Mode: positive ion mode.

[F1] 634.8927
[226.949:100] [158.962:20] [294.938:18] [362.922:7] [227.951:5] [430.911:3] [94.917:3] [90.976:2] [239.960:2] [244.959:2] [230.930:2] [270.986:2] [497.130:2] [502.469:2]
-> Likely inorganic or metal-containing ion. Elutes at 656 s.

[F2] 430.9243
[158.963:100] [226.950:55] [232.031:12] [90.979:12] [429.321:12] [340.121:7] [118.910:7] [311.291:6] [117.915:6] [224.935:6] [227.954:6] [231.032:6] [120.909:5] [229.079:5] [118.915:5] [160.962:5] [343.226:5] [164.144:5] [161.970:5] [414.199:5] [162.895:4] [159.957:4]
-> Likely inorganic or metal-containing ion. Elutes at 657 s.

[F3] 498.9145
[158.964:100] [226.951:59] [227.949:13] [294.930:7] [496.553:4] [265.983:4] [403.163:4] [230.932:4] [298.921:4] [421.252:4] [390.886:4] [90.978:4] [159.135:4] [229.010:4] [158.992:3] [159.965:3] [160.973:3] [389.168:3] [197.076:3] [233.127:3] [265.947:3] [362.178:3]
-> Likely inorganic or metal-containing ion. Elutes at 672 s.

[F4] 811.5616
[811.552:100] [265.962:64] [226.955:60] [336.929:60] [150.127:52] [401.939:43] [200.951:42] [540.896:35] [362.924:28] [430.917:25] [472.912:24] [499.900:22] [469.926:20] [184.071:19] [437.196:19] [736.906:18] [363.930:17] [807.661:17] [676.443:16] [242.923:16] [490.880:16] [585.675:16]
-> Tentative composition C44H80N2O9P+. Much of the strong signal is not assigned to this ion. Elutes at 673 s.

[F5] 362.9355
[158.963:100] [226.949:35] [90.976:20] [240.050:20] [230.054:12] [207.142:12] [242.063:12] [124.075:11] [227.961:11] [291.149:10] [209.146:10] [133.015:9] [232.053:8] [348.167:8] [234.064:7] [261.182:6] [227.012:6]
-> Likely inorganic or metal-containing ion. Elutes at 675 s.

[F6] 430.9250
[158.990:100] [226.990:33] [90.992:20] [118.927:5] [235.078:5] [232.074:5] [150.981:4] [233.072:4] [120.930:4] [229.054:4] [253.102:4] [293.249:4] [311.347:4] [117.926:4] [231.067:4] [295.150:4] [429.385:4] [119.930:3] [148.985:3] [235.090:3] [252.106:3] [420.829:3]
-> Likely inorganic or metal-containing ion. This scan alone may not settle the call. Elutes at 689 s.

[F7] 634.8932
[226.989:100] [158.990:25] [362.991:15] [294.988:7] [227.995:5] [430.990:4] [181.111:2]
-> Likely inorganic or metal-containing ion. This scan alone may not settle the call. Elutes at 689 s.

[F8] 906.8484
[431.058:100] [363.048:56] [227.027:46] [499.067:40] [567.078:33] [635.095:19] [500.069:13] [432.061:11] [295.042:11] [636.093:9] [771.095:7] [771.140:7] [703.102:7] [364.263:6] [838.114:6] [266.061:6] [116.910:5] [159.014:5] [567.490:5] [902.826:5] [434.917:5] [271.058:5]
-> Tentative composition C57H112NO6+. Much of the strong signal is not assigned to this ion. Elutes at 707 s.

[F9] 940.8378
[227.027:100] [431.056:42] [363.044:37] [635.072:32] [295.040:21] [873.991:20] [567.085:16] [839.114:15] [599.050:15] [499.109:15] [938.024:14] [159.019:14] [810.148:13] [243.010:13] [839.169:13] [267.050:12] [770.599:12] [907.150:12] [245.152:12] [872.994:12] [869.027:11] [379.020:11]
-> Tentative composition C60H110NO6+. Much of the strong signal is not assigned to this ion. Elutes at 731 s.

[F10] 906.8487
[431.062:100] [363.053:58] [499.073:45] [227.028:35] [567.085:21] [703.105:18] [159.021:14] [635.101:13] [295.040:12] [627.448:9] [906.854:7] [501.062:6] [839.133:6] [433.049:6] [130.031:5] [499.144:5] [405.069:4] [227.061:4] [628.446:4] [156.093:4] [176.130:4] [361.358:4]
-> Tentative composition C57H112NO6+. Much of the strong signal is not assigned to this ion. Elutes at 741 s.

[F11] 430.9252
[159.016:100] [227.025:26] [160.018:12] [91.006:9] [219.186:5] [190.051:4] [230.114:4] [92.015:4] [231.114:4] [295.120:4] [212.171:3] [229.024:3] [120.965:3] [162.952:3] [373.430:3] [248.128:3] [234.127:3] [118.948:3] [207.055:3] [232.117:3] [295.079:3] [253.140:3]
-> Likely inorganic or metal-containing ion. This scan alone may not settle the call. Elutes at 753 s.

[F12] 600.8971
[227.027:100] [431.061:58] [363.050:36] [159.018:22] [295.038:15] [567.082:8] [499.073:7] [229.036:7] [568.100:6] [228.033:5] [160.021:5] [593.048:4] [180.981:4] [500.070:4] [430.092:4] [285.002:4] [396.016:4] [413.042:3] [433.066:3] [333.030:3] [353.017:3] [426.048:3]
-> Likely inorganic or metal-containing ion. This scan alone may not settle the call. Elutes at 783 s.

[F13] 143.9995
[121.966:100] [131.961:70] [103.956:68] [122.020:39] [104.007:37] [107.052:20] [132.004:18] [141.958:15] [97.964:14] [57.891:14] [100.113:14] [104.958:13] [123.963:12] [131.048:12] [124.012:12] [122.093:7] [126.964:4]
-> Likely inorganic or metal-containing ion. This scan alone may not settle the call. Elutes at 801 s.

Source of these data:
Source given for the study: Scleractinia
Instrument: maXis
Preparation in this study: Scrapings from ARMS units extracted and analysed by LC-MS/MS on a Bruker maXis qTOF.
Sample metadata: material: ARMS unit scrapings; setting: coral reef with pH gradient, Papua New Guinea; method: maXis qTOF LC-MS
Title: Papua New Guinea pH gradient ARMS
Tags: marine, coral, ARMS
Accession: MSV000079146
